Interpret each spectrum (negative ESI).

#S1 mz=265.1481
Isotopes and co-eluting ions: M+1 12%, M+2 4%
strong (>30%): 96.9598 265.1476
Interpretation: C12H25O4S-; most likely C12H26O4S as [M-H]-. No structure assigned. tR 10.1 min. Collision energy 35.
Chance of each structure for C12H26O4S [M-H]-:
  Dodecyl sulfate, CCCCCCCCCCCCOS(=O)(=O)O (0.27)
  dodecan-5-yl hydrogen sulfate, CCCCCCCC(CCCC)OS(=O)(=O)O (0.07)
  dodecan-6-yl hydrogen sulfate, CCCCCCC(CCCCC)OS(=O)(=O)O (0.06)
  7-methylundecyl hydrogen sulfate, CCCCC(C)CCCCCCOS(=O)(=O)O (0.05)
  2-methylundecyl hydrogen sulfate, CCCCCCCCCC(C)COS(=O)(=O)O (0.04)
  not listed (0.51)
Annotated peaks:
  96.9598 = HO4S- loss of C12H24
  265.1476 = C12H25O4S- precursor

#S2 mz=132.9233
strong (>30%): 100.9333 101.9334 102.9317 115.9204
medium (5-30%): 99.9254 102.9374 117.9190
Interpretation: Likely inorganic or metal-containing ion. tR 10.1 min. Collision energy 35.

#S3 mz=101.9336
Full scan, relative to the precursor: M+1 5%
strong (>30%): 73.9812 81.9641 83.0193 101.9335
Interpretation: Likely inorganic or metal-containing ion. A better scan would help confirm this. tR 10.1 min. Collision energy 35.

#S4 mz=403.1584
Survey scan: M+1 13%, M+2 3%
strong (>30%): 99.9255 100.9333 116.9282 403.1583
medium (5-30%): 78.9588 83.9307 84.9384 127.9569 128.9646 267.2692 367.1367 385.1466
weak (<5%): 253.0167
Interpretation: Probably not a sample metabolite as such: iron adduct ion, FeC18H34NO3Cl-. tR 10.1 min. Collision energy 35.

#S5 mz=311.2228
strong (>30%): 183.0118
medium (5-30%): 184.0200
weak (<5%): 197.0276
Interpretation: Ion formula C18H31O4-; adduct and structure open. The spectrum may be mixed. tR 10.1 min. Collision energy 35.

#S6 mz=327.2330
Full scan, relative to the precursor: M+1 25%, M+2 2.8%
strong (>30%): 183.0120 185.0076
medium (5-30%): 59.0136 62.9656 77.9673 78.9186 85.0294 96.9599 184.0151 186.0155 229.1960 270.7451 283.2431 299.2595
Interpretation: Best ion formula, uncertain: C22H31O2-. tR 10.1 min. Collision energy 35.

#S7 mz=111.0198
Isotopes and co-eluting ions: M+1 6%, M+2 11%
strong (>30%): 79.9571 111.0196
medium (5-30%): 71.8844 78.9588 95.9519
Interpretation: Likely inorganic or metal-containing ion. tR 10.1 min. Collision energy 35.

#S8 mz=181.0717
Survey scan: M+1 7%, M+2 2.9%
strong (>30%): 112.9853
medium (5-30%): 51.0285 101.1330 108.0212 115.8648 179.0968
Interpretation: Best ion formula, uncertain: C6H13O6-. Some main peaks are unassigned, so the spectrum may be mixed. tR 10.1 min. Collision energy 35.

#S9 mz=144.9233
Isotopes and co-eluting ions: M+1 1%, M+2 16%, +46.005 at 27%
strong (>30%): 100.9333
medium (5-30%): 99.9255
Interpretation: Likely inorganic or metal-containing ion. tR 10.1 min. Collision energy 35.

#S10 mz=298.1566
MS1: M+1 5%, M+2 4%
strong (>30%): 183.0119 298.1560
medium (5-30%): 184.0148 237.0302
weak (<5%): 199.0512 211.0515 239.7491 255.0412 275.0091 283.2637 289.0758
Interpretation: Ion formula C16H25O3S-; adduct and structure open. What was isolated is the M+1 isotope of that ion. tR 10.1 min. Collision energy 35.

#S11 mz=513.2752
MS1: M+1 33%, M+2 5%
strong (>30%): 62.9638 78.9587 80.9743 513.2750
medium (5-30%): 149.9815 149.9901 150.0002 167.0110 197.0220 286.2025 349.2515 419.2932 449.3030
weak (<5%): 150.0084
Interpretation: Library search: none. Candidate ion formulas, none certain: C23H47O8P2- (score 0.77, explains 74%). Assuming C23H47O8P2-: peaks explained: 419.2932 C22H44O5P-, 349.2515 C18H38O4P-, 167.0110 C4H8O5P-, 80.9743 H2O3P-, 78.9587 O3P-. tR 10.1 min. Collision energy 35.

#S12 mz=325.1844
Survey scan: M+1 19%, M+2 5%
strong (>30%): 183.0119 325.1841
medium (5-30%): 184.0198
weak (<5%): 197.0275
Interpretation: Tentatively 4-dodecan-6-ylbenzenesulfonic acid, CCCCCCC(CCCCC)c1ccc(S(=O)(=O)O)cc1 or a related isomer (C18H30O3S, [M-H]-). tR 10.1 min. Collision energy 35.
Chance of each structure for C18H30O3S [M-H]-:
  4-dodecan-3-ylbenzenesulfonic acid, CCCCCCCCCC(CC)c1ccc(S(=O)(=O)O)cc1 (0.30)
  4-dodecan-2-ylbenzenesulfonic acid, CCCCCCCCCCC(C)c1ccc(S(=O)(=O)O)cc1 (0.09)
  4-dodecan-6-ylbenzenesulfonic acid, CCCCCCC(CCCCC)c1ccc(S(=O)(=O)O)cc1 (0.03)
  4-(4,6,8-trimethylnonan-3-yl)benzenesulfonic acid, CCC(c1ccc(S(=O)(=O)O)cc1)C(C)CC(C)CC(C)C (0.03)
  not listed (0.55)
Annotated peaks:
  183.0119 = C8H7O3S- loss of C10H22
  184.0198 = C8H8O3S-•
  197.0275 = C9H9O3S- loss of C9H20
  325.1841 = C18H29O3S- precursor

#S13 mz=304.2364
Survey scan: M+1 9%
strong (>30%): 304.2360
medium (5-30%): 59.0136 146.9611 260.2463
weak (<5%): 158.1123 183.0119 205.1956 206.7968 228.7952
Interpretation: Ion formula C20H31O2-; adduct and structure open. What was isolated is the M+1 isotope of that ion. tR 10.1 min. Collision energy 35.

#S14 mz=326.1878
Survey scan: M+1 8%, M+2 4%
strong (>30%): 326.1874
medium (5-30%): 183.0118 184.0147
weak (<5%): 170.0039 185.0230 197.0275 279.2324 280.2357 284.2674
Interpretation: C18H29O3S-; most likely C18H30O3S as [M-H]-. No structure assigned. Class: Benzene and substituted derivatives. What was isolated is the M+1 isotope of that ion. tR 10.1 min. Collision energy 35.

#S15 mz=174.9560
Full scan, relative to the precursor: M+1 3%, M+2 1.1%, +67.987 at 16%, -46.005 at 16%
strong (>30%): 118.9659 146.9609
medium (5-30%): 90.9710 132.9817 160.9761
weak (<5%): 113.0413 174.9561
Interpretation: Probably not a sample metabolite as such: calcium adduct ion, CaC3H3O6-. tR 10.1 min. Collision energy 35.

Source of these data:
Organism: Homo sapiens
MS platform: Thermo Fusion Tribrid Orbitrap
Treatment: before FMT-AID
Clinical group: ulcerative colitis
Material: colon biopsy
This injection: factor: Pre-FMT; sample source: Biopsy; chromatography: Reversed phase; ACQUITY UPLC CSH C18 (100 x 1 mm, 1.7 um)
Title: Assessment of the effects of Faecal microbiota transplantation with anti-inflammatory diet (FMT-AID) on mucosal metabolome in patients with ulcerative colitis.
